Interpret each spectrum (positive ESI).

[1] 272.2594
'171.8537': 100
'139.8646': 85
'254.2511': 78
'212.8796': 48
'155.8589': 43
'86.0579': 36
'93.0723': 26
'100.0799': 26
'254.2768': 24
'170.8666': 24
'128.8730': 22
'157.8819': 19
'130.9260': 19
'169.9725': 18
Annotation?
Composition C16H34NO2+; not identified further. Some main peaks are unassigned, so the spectrum may be mixed.

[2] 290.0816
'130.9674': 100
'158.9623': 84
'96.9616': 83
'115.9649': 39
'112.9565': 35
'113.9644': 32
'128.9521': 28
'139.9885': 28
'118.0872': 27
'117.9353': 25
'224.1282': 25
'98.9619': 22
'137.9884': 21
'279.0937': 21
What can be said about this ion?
Composition C18H12NO3+; not identified further. This scan alone may not settle the call. Some main peaks are unassigned, so the spectrum may be mixed.

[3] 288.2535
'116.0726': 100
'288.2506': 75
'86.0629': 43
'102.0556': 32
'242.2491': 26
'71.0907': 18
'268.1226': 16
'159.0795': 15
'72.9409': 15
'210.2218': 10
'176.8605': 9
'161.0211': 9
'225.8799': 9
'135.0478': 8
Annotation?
Neutral losses: CH2O2 to 242.2491. Fragments with one fitting formula: 102.0556 C4H8NO2+.

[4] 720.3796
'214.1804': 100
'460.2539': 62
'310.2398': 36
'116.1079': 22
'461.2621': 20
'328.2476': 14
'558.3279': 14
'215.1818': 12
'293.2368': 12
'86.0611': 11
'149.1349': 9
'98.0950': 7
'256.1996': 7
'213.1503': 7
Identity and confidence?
Neutral losses: C6H10O5 to 558.3279. Fragments with one fitting formula: 86.0611 C4H8NO+.

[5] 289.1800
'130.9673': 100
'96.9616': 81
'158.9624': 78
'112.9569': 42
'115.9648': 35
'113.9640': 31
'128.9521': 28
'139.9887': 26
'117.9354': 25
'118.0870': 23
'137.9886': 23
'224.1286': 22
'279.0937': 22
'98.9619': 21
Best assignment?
Ion formula probably C18H25O3+. This scan alone may not settle the call. Some main peaks are unassigned, so the spectrum may be mixed.

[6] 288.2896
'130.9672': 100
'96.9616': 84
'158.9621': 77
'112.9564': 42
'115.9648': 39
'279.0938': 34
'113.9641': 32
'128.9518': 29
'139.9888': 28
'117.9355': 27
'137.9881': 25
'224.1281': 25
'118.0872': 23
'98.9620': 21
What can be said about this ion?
Ion formula probably C17H38NO2+. Some main peaks are unassigned, so the spectrum may be mixed.

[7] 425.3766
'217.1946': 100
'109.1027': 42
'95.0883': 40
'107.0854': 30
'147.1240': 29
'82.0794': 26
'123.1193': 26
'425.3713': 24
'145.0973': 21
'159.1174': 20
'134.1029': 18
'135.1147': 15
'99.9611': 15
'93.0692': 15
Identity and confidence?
Fragments with one fitting formula: 159.1174 C12H15+, 147.1240 C5H15N4O+, 145.0973 C6H13N2O2+, 109.1027 C8H13+.

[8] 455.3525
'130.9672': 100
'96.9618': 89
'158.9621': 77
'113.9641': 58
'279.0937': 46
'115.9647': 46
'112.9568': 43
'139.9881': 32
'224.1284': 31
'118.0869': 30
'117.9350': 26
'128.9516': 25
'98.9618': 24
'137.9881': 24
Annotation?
Composition C30H47O3+; not identified further. This scan alone may not settle the call. Some main peaks are unassigned, so the spectrum may be mixed.

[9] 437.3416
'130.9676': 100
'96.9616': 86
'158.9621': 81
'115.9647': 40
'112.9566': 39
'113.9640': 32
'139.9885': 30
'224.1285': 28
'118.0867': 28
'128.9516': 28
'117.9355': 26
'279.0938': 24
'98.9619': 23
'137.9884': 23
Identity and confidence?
Ion formula probably C30H45O2+. This ion alone may not settle the call. Some main peaks are unassigned, so the spectrum may be mixed.

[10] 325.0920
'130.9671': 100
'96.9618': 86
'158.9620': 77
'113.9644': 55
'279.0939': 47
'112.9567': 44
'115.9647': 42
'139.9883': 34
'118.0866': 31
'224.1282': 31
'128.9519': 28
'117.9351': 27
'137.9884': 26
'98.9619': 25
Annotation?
Likely iron adduct ion: FeC15H25O2S+.

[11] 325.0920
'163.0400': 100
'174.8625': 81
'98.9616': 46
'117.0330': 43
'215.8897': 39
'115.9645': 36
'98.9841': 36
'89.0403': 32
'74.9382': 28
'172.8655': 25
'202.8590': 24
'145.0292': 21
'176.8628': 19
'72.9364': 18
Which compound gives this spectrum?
Likely formula C15H16O8 ([M+H]+, ion C15H17O8+). Some main peaks are unassigned, so the spectrum may be mixed.

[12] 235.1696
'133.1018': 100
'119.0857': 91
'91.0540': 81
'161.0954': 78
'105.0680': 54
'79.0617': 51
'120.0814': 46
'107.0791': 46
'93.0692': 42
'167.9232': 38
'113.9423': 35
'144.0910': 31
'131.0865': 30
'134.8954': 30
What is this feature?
Fragments with one fitting formula: 133.1018 C10H13+, 131.0865 C10H11+, 119.0857 C9H11+. Candidate ion formulas, none certain: C15H23O2+ (35% of fragment height).

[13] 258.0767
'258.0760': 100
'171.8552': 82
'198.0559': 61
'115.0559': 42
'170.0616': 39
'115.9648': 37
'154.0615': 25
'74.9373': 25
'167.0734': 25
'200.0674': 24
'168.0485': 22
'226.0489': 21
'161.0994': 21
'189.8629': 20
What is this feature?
Likely formula C14H11NO4 ([M+H]+, ion C14H12NO4+).

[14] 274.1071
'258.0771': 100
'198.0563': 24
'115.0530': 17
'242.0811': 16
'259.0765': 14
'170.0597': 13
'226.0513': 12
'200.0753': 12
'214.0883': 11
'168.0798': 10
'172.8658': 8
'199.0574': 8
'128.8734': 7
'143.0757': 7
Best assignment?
Likely formula C15H15NO4 ([M+H]+, ion C15H16NO4+).
Annotated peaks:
  168.0798 C9H12O3+•
  198.0563 C12H8NO2+ loss of C3H8O2
  214.0883 C13H12NO2+ loss of C2H4O2
  226.0513 C13H8NO3+ loss of C2H8O
  242.0811 C14H12NO3+ loss of CH4O
  258.0771 C14H12NO4+ loss of CH4

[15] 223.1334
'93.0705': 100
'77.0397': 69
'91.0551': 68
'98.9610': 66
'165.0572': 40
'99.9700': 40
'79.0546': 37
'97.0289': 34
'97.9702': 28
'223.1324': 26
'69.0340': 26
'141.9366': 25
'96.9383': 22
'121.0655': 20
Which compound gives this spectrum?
Likely formula C13H18O3 ([M+H]+, ion C13H19O3+).
Annotated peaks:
  69.0340 C4H5O+
  77.0397 C6H5+
  79.0546 C6H7+
  91.0551 C7H7+
  93.0705 C7H9+
  97.0289 C5H5O2+
  121.0655 C8H9O+
  223.1324 precursor

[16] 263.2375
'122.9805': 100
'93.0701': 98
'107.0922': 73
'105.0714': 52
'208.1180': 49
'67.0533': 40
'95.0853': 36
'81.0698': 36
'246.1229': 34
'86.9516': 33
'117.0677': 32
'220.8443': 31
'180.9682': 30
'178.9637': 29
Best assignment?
Likely formula C18H30O ([M+H]+, ion C18H31O+). Some main peaks are unassigned, so the spectrum may be mixed.

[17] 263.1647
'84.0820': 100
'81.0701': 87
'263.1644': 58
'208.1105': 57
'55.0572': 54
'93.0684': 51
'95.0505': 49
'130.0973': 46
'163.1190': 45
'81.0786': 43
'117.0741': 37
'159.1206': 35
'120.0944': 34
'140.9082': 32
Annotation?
Fragments with one fitting formula: 130.0973 C5H12N3O+, 95.0505 C6H7O+, 84.0820 C5H10N+, 81.0701 C6H9+. Commonly read as 84.0820 (lysine or pipecolate immonium), though other structures fit.

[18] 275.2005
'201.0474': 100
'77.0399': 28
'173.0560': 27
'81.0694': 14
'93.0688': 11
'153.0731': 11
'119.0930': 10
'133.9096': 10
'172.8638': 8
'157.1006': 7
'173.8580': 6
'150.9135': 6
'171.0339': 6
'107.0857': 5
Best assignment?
Ion formula probably C18H27O2+. Some main peaks are unassigned, so the spectrum may be mixed.

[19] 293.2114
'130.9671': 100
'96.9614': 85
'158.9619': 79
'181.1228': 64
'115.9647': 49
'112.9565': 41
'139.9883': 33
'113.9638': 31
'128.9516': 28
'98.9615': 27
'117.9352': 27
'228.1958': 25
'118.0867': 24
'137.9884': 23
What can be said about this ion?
Ion formula probably C18H29O3+. This scan alone may not settle the call. Some main peaks are unassigned, so the spectrum may be mixed.

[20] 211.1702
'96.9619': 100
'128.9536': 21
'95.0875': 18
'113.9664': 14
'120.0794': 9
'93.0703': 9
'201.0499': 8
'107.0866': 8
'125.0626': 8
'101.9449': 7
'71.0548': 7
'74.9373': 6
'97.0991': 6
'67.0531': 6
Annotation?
Ion formula probably C13H23O2+. Some main peaks are unassigned, so the spectrum may be mixed.

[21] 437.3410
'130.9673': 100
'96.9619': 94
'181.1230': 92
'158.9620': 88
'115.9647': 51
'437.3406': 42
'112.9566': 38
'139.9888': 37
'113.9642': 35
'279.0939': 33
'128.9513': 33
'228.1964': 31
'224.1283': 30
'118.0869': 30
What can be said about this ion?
Ion formula probably C30H45O2+. This scan alone may not settle the call. Some main peaks are unassigned, so the spectrum may be mixed.

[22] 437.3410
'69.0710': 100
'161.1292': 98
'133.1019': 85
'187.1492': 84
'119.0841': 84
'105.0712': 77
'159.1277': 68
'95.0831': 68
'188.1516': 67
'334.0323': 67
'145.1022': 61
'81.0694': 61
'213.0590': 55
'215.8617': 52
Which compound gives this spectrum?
Ion formula probably C30H45O2+. Some main peaks are unassigned, so the spectrum may be mixed.

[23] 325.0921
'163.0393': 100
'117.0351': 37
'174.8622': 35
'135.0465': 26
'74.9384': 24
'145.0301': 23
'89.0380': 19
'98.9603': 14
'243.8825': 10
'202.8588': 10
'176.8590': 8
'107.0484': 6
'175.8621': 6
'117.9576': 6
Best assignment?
Likely formula C15H16O8 ([M+H]+, ion C15H17O8+). Likely class: Cinnamic acids and derivatives.
Annotated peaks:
  89.0380 C7H5+
  117.0351 C8H5O+
  145.0301 C9H5O2+
  163.0393 C9H7O3+

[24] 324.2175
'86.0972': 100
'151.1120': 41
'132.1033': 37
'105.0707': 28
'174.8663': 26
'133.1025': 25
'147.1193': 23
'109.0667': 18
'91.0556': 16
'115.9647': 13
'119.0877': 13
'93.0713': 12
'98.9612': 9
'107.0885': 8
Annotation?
Likely JA-L-Ile, CCC=CCC1C(=O)CCC1CC(=O)NC(C(=O)O)C(C)CC or a close isomer (C18H29NO4, [M+H]+). Likely class: Carboxylic acids and derivatives.
Structure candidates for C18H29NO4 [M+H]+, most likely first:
  JA-L-Ile, CCC=CCC1C(=O)CCC1CC(=O)NC(C(=O)O)C(C)CC, p=0.88
  CCC=CCC1C(=O)CCC1CC(=O)NC(CC(C)C)C(=O)O, p=0.03
  other, p=0.09
Annotated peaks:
  86.0972 C5H12N+
  91.0556 C7H7+
  93.0713 C7H9+
  105.0707 C8H9+
  132.1033 C6H14NO2+
  133.1025 C10H13+
  151.1120 C10H15O+

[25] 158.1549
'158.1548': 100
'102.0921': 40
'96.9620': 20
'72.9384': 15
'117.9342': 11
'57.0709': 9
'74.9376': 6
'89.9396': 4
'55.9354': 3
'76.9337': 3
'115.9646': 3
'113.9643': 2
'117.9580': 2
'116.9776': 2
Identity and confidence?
Ion formula probably C9H20NO+.

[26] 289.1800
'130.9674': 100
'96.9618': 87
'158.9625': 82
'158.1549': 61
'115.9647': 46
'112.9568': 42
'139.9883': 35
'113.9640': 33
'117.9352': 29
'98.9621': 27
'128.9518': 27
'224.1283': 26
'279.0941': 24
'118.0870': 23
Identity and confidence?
Ion formula probably C18H25O3+. This scan alone may not settle the call. Some main peaks are unassigned, so the spectrum may be mixed.

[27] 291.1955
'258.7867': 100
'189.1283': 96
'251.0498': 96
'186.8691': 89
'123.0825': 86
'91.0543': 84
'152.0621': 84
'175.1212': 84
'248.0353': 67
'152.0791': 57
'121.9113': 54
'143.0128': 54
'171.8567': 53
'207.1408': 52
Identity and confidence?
Ion formula probably C18H27O3+. Some main peaks are unassigned, so the spectrum may be mixed.

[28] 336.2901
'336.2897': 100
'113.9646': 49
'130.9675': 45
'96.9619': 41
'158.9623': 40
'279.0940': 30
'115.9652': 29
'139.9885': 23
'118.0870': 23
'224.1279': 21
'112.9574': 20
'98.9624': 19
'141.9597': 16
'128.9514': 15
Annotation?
Composition C21H38NO2+; not identified further. This scan alone may not settle the call. Some main peaks are unassigned, so the spectrum may be mixed.

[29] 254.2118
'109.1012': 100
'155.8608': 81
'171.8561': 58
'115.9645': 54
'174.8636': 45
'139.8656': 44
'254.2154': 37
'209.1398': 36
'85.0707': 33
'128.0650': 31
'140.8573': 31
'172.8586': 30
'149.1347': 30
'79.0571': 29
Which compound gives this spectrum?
Ion formula probably C15H28NO2+. Some main peaks are unassigned, so the spectrum may be mixed.
